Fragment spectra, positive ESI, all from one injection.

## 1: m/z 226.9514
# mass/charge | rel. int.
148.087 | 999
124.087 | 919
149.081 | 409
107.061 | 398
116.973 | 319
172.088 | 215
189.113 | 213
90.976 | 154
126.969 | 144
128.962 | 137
Reads as inorganic or metal-containing ion. This scan alone may not settle the call. Estimated probability 0.78. RT = 730 s

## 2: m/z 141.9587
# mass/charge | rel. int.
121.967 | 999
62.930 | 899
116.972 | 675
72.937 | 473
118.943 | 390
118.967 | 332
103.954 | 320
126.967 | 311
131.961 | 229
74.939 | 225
Reads as inorganic or metal-containing ion. Estimated probability 0.80. RT = 732 s

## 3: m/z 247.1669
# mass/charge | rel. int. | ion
124.087 | 999 | C6H10N3+
148.087 | 231 | C8H10N3+ loss of C4H9N3
190.872 | 109 | 
107.061 | 70 | C6H7N2+
172.862 | 70 | 
226.894 | 64 | 
180.886 | 62 | 
197.893 | 57 | 
125.090 | 56 | 
200.869 | 52 | 
Ion formula probably C12H19N6+. Estimated probability 0.66. RT = 732 s

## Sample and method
Species: Acinonyx jubatus
Mass spectrometer: maXis
Sample metadata: extract: 50% methanol; method: C18 UHPLC, maXis Q-TOF, positive mode; treatment: diet transition phase 2; material: feces
Title: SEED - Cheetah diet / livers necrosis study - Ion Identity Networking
Tags: cheetah, liver, diet, food, fecal
